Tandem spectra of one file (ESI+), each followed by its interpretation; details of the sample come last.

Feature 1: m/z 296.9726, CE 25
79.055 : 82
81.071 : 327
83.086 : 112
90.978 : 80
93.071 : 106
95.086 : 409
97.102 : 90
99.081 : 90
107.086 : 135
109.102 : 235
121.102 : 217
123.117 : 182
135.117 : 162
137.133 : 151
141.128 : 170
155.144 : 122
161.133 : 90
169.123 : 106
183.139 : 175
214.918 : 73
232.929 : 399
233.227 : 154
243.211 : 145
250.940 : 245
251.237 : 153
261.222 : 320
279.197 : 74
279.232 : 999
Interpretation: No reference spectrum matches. Formula: undetermined. By mass alone: 95.086 C7H11+, 93.071 C7H9+, 83.086 C6H11+, 81.071 C6H9+, 79.055 C6H7+. The spectrum may be mixed. It comes off at 1309 s.

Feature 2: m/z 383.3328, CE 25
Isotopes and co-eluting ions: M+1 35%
81.071 : 30 [C6H9+]
90.978 : 13
92.864 : 8
95.086 : 16 [C7H11+]
109.102 : 19 [C8H13+]
136.083 : 9
141.128 : 9 [C9H17O+]
383.332 : 999 [C27H43O+ precursor]
Interpretation: Best ion formula, uncertain: C27H43O+. (p = 0.83). It comes off at 1312 s.
Ranked candidates: 3,5-cholestadien-7-one, CC(C)CCCC(C)C1CCC2C3C(=O)C=C4C=CCCC4(C)C3CCC12C as [M+H]+, p=31% | CC(C)CCCC(C)C1CCC2C3C(C=O)=C4C=CCCC4(C)C3CCC12C as [M+H]+, p=13% | 7-Oxocholesterol, CC(C)CCCC(C)C1CCC2C3C(=O)C=C4CC(O)CCC4(C)C3CCC12C as [M+H-H2O]+, p=5% | other, p=51%

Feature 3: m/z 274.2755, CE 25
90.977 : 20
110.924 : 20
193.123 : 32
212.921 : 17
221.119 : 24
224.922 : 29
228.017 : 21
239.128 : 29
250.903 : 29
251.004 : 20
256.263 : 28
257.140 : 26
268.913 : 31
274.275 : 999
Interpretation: Best ion formula, uncertain: C16H36NO2+. The spectrum may be mixed. It comes off at 1312 s.

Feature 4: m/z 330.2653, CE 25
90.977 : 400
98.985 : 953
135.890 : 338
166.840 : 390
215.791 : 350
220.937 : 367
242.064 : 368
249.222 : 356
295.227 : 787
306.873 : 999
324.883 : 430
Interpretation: Best ion formula, uncertain: C18H36NO4+. Much of the strong signal is not assigned to this ion. The spectrum may be mixed. It comes off at 1314 s.

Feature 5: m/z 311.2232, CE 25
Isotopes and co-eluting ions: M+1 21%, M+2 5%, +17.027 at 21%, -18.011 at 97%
81.071 : 443 [C6H9+]
83.087 : 181 [C6H11+]
93.071 : 140 [C7H9+]
95.086 : 385 [C7H11+]
107.086 : 194 [C8H11+]
109.102 : 342 [C8H13+]
111.082 : 147 [C7H11O+]
121.102 : 280 [C9H13+]
123.081 : 157 [C8H11O+]
123.118 : 263 [C9H15+]
131.086 : 158 [C10H11+]
133.102 : 121 [C10H13+]
135.118 : 279 [C10H15+]
137.133 : 177 [C10H17+]
141.128 : 201 [C9H17O+]
149.097 : 180 [C10H13O+]
149.134 : 173 [C11H17+]
155.144 : 147 [C10H19O+]
159.118 : 144 [C12H15+]
161.134 : 141 [C12H17+]
164.922 : 641
173.133 : 122
247.206 : 249
265.217 : 200 [C17H29O2+ loss of CH2O2]
275.201 : 999
279.233 : 393
293.213 : 906 [C18H29O3+ loss of H2O]
311.223 : 249 [C18H31O4+ precursor]
Interpretation: Composition C18H31O4+; not identified further. (p = 1.00). It comes off at 1314 s.

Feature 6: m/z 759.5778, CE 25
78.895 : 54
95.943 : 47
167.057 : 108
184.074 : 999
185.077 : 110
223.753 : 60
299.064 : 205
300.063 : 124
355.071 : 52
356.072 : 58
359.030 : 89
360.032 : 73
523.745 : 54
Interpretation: Probably PC 34:2, C42H80NO8P, as [M+H]+. The selected precursor is its M+1 isotope peak. (p = 0.80). It comes off at 1318 s.

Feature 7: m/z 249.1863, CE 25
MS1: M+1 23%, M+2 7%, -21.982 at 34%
81.071 : 136 [C6H9+]
91.951 : 89
93.071 : 175 [C7H9+]
95.086 : 172 [C7H11+]
107.086 : 182 [C8H11+]
109.102 : 144 [C8H13+]
119.086 : 176 [C9H11+]
121.102 : 221 [C9H13+]
133.102 : 262 [C10H13+]
134.921 : 89
135.080 : 105
135.117 : 162 [C10H15+]
147.083 : 84
161.097 : 367 [C11H13O+ loss of C5H12O]
161.132 : 125
166.867 : 113
171.118 : 109 [C13H15+ loss of C3H10O2]
201.847 : 101
203.146 : 106 [C14H19O+ loss of C2H6O]
203.180 : 250
213.164 : 101
221.190 : 383
231.176 : 161 [C16H23O+ loss of H2O]
231.210 : 202
249.186 : 999 [C16H25O2+ precursor]
Interpretation: Composition C16H25O2+; not identified further. (p = 1.00). It comes off at 1319 s.

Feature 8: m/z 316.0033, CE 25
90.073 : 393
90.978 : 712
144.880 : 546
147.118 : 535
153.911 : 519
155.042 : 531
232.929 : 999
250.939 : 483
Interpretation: Likely inorganic or metal-containing ion. (p = 0.65) The spectrum may be mixed. It comes off at 1319 s.

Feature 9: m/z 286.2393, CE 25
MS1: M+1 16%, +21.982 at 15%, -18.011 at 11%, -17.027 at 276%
81.071 : 98 [C6H9+]
95.086 : 78 [C7H11+]
97.066 : 80 [C6H9O+]
109.102 : 92 [C8H13+]
113.095 : 78
141.128 : 161 [C9H17O+]
155.144 : 258 [C10H19O+]
205.197 : 101 [C15H25+ loss of CH7NO3]
215.180 : 104 [C16H23+ loss of H9NO3]
220.906 : 84
223.206 : 177
251.202 : 999 [C16H27O2+ loss of H2O + NH3]
269.212 : 612
Interpretation: Ion C16H32NO3+, likely [M+NH4]+ of C16H28O3; structure open. (p = 0.85). It comes off at 1321 s.

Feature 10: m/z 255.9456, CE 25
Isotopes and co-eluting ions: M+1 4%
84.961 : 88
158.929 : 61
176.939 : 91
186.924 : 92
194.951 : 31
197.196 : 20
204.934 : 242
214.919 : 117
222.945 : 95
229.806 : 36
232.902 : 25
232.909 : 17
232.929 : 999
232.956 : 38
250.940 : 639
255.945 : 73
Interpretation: Likely inorganic or metal-containing ion. (p = 0.80). It comes off at 1322 s.

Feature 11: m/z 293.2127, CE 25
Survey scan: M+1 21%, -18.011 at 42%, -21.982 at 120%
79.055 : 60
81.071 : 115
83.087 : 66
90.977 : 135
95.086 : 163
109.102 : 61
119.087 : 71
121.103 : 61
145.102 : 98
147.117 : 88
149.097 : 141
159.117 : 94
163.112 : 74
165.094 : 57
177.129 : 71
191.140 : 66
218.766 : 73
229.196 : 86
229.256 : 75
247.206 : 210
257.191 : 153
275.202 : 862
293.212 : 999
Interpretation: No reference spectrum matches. Formula: undetermined. By mass alone: 149.097 C10H13O+, 145.102 C11H13+, 121.103 C9H13+, 119.087 C9H11+, 109.102 C8H13+, 95.086 C7H11+, 83.087 C6H11+, 81.071 C6H9+, 79.055 C6H7+. It comes off at 1322 s.

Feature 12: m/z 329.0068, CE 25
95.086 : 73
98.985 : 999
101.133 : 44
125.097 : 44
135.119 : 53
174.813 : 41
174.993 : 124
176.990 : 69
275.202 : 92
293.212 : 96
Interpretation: Composition C9H19Cl3O4P+; not identified further. Likely class: Organic phosphoric acids and derivatives. The selected precursor is its M+2 isotope peak. (p = 0.94) The spectrum may be mixed. It comes off at 1322 s.

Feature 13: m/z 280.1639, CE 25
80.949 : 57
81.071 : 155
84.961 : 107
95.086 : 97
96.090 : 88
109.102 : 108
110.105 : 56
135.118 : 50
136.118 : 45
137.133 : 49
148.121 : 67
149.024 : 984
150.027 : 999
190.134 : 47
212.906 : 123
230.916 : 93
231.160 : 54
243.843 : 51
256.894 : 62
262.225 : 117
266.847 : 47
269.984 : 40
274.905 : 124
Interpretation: Composition C16H23O4+; not identified further. The selected precursor is its M+1 isotope peak. The spectrum may be mixed. It comes off at 1323 s.

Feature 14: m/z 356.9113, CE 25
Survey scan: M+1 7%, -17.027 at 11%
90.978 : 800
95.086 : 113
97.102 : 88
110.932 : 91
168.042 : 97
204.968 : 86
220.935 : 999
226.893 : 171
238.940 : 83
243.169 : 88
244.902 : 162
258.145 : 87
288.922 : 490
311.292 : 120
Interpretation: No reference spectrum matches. Formula: undetermined. By mass alone: 97.102 C7H13+, 95.086 C7H11+. It comes off at 1324 s.

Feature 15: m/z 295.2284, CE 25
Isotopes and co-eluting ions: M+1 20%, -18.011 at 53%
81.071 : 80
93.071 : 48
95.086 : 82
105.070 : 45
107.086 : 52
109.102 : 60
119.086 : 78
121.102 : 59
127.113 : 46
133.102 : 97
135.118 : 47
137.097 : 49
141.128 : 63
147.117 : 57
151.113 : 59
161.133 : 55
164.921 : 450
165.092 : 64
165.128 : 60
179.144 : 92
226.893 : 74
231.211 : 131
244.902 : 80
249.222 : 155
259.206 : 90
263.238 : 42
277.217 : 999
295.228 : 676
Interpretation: Ion C18H31O3+, likely [M+H]+ of C18H30O3; structure open. It comes off at 1324 s.

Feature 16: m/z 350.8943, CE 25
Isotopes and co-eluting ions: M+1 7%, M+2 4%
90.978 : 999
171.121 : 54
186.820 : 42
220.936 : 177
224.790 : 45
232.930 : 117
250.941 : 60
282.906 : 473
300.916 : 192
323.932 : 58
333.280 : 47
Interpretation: Likely inorganic or metal-containing ion. (p = 0.80). It comes off at 1324 s.

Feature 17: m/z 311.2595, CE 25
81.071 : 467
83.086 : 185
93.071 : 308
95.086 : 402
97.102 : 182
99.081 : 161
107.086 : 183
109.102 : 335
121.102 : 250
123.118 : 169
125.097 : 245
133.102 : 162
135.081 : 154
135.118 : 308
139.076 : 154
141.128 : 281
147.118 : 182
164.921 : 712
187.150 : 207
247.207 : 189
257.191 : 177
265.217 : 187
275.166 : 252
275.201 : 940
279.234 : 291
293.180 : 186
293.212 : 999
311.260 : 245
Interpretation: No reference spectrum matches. Formula: undetermined. By mass alone: 135.118 C10H15+, 125.097 C8H13O+, 123.118 C9H15+, 121.102 C9H13+, 109.102 C8H13+, 107.086 C8H11+, 99.081 C6H11O+, 97.102 C7H13+, 95.086 C7H11+, 93.071 C7H9+, 83.086 C6H11+, 81.071 C6H9+. The spectrum may be mixed. It comes off at 1325 s.

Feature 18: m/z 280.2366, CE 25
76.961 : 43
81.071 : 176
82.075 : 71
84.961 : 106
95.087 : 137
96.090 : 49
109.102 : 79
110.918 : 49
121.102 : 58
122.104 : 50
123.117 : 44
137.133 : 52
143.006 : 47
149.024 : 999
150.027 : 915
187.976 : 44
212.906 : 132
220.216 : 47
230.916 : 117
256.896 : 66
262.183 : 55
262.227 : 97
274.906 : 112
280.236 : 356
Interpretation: Composition C18H31O2+; not identified further. The selected precursor is its M+1 isotope peak. The spectrum may be mixed. It comes off at 1325 s.

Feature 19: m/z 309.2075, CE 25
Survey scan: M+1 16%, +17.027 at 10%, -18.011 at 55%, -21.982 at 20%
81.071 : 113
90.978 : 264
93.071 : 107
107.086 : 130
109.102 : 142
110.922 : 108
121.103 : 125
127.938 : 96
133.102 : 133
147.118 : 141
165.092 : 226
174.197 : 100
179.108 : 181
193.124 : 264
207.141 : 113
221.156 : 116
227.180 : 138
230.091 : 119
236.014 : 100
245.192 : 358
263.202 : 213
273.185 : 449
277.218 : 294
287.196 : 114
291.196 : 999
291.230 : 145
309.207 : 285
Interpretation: Composition C18H29O4+; not identified further. It comes off at 1326 s.

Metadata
Organism: Mus musculus
Mass spectrometer: Thermo Q Exactive Plus Orbitrap
This injection: material: liver; method: positive mode, reversed phase C18; treatment: high-fat diet; genotype: wild type; time: 16 weeks; chromatography: Reversed phase; ACQUITY UPLC CSH C18 (100 x 2.1mm,1.7um)
Dataset: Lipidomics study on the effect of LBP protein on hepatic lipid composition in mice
